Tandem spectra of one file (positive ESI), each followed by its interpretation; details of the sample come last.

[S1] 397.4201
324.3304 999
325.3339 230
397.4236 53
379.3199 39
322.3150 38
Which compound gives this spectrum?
Tentative composition C25H53N2O+. Confidence 0.53. RT = 444 s.
Chance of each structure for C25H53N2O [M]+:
CC[N+](C)(C)CCCNC(=O)CCCCCCCCCCCCCCC(C)C, p=35%
ethyl-dimethyl-[3-(octadecanoylamino)propyl]azanium, CCCCCCCCCCCCCCCCCC(=O)NCCC[N+](C)(C)CC, p=3%
other, p=62%
Peak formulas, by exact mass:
324.3304 C21H42NO+ (loss of C4H11N)

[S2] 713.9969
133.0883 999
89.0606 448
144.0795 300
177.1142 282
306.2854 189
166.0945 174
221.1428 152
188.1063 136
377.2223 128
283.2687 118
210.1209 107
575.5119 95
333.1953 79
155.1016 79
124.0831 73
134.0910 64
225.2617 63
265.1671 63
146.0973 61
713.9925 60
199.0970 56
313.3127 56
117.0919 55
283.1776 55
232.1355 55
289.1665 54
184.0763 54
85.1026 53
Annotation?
Small ions: 146.0973 C10H12N+, 89.0606 C4H9O2+, 85.1026 C6H13+. Often a marker: 89.0606 (polyethylene glycol unit); isomers are possible. RT = 505 s

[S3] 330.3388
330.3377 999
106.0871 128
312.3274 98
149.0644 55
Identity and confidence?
The ion is C20H44NO2+. Class: Fatty Acyls. A better scan would help confirm this. Confidence 0.97. RT = 400 s.
Peak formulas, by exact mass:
330.3377 C20H44NO2+ (precursor)
312.3274 C20H42NO+ (loss of H2O)

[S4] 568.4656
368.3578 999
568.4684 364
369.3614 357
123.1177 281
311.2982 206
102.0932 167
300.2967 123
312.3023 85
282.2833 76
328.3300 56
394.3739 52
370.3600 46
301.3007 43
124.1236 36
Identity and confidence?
C33H62NO6+; most likely C33H61NO6 as [M+H]+. No structure assigned. Confidence 0.88. RT = 485 s.
Chance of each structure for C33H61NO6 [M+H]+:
CCCCCCCCCCCCCCCCCC(=O)OCCN1C(C)(C)CC(OC(=O)CCC(=O)O)CC1(C)C (in silico), p=22%
other, p=78%
Peak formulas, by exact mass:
368.3578 C23H46NO2+
311.2982 C20H39O2+
282.2833 C18H36NO+
123.1177 C9H15+
102.0932 C5H12NO+

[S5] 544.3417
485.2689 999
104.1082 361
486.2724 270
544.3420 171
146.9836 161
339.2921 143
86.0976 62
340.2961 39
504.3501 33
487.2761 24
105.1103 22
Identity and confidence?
Tentatively the lipid LPC 18:1 (C26H52NO7P, [M+Na]+). Confidence 0.59. RT = 406 s.
Peak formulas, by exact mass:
485.2689 C23H43NaO7P+ (loss of C3H9N)
339.2921 C21H39O3+
104.1082 C5H14NO+
86.0976 C5H12N+

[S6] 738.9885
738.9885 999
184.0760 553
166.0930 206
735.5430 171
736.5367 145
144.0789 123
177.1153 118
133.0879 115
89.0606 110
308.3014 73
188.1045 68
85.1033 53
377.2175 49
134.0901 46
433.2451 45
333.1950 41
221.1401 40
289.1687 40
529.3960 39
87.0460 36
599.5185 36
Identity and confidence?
Small ions: 89.0606 C4H9O2+, 87.0460 C4H7O2+, 85.1033 C6H13+. Often a marker: 89.0606 (polyethylene glycol unit); isomers are possible. RT = 506 s

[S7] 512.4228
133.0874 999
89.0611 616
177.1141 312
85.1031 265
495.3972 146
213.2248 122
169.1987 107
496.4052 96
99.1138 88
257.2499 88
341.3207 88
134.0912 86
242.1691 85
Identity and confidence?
[M+NH4]+ of C26H54O8; a weak lead is Dodecylheptaglycol, CCCCCCCCCCCCOCCOCCOCCOCCOCCOCCOCCO or something close to it. Class: Organooxygen compounds. Confidence 0.67. RT = 447 s.
Chance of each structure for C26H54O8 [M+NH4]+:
Dodecylheptaglycol, CCCCCCCCCCCCOCCOCCOCCOCCOCCOCCOCCO, p=67%
other, p=33%
Peak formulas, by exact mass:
257.2499 C16H33O2+
177.1141 C8H17O4+
133.0874 C6H13O3+
89.0611 C4H9O2+
85.1031 C6H13+

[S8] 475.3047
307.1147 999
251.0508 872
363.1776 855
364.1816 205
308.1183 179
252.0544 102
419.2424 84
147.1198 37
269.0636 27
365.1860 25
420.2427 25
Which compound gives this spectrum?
Tentative composition C28H44O4P+. A better scan would help confirm this. Much of the strong signal is not assigned to this ion. RT = 487 s

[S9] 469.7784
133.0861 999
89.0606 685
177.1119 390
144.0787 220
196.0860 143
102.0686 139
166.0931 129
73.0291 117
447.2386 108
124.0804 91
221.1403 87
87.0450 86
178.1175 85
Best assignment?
Small ions: 89.0606 C4H9O2+, 87.0450 C4H7O2+, 73.0291 C3H5O2+. Often a marker: 89.0606 (polyethylene glycol unit); isomers are possible. RT = 234 s

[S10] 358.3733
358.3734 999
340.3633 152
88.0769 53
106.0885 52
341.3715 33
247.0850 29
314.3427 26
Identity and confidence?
Precursor loses H2O to 340.3633. Small ions: 88.0769 C4H10NO+. RT = 439 s

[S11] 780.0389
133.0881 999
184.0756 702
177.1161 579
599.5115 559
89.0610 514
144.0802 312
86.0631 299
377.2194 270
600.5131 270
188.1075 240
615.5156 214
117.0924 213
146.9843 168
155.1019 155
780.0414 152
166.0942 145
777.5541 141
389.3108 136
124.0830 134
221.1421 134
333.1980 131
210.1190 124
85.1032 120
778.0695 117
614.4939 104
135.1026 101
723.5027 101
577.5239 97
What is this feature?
Small ions: 89.0610 C4H9O2+, 85.1032 C6H13+. Often a marker: 89.0610 (polyethylene glycol unit); isomers are possible. RT = 503 s

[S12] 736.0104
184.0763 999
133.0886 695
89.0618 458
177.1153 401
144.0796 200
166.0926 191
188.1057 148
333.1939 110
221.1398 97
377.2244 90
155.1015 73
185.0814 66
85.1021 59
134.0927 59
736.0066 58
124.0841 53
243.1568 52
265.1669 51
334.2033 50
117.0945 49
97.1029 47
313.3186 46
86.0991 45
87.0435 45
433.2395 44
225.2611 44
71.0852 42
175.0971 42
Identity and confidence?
Small ions: 89.0618 C4H9O2+, 85.1021 C6H13+. Often a marker: 89.0618 (polyethylene glycol unit); isomers are possible. RT = 505 s

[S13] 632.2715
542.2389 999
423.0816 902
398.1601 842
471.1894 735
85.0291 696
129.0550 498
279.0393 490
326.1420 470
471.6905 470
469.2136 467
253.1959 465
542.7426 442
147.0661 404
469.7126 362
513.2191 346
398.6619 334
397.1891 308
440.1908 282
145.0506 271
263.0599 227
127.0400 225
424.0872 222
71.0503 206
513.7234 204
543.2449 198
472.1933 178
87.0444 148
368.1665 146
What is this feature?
Small ions: 87.0444 C4H7O2+, 85.0291 C4H5O2+. Candidate ion formulas, none certain: C32H42NO12+ (score 0.11, explains 82%). RT = 268 s

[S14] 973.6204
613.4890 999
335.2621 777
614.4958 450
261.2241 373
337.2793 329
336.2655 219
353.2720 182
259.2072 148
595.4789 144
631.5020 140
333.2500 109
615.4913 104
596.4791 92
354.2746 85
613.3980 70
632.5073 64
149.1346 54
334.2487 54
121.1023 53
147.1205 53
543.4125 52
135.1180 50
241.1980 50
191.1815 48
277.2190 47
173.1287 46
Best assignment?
Small ions: 149.1346 C11H17+, 135.1180 C10H15+, 121.1023 C9H13+. RT = 436 s

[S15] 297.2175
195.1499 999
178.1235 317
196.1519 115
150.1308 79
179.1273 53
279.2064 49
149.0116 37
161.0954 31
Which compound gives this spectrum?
C16H29N2O3+; most likely C16H28N2O3 as [M+H]+. No structure assigned. Confidence 0.79. RT = 290 s.
Peak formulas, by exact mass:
279.2064 C16H27N2O2+ (loss of H2O)
195.1499 C11H19N2O+
178.1235 C11H16NO+

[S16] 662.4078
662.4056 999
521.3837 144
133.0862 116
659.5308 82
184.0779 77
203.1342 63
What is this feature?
Tentative composition C33H57N3NaO9+. Another ion of the same compound would help confirm this. Confidence 0.69. RT = 452 s.
Peak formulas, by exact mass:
662.4056 C33H57N3NaO9+ (precursor)
184.0779 C12H10NO+

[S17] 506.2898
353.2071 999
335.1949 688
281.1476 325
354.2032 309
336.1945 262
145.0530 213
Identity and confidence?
Candidate ion formulas, none certain: C24H45NO8P+ (score 0.14, explains 100%). RT = 435 s

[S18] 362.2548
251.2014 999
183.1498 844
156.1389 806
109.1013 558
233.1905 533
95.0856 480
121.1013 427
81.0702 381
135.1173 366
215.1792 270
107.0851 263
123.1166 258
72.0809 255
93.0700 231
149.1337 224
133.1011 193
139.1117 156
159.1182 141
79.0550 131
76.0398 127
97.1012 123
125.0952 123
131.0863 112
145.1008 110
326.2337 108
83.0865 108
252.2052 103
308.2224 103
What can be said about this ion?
Precursor loses 2 H2O to 326.2337, 3 H2O to 308.2224. Small ions: 149.1337 C11H17+, 131.0863 C10H11+, 97.1012 C7H13+, 83.0865 C6H11+, 79.0550 C6H7+, 76.0398 C2H6NO2+, 72.0809 C4H10N+. RT = 230 s

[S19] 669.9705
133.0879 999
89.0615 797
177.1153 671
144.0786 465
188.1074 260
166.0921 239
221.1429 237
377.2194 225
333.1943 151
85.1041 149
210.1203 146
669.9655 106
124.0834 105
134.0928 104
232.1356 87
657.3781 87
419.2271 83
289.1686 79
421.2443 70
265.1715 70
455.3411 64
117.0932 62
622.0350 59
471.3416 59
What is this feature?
Small ions: 117.0932 C6H13O2+, 89.0615 C4H9O2+. Often a marker: 89.0615 (polyethylene glycol unit); isomers are possible. RT = 508 s

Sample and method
Source given for the study: food metagenome
Instrument: maXis
Preparation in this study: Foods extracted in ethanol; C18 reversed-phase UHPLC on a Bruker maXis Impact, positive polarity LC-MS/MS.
Run details: material: food; dose: 1x dilution; method: C18 RP-UHPLC, positive mode, maXis Impact; extract: ethanol
Data set: FOOD Project - Plate 1
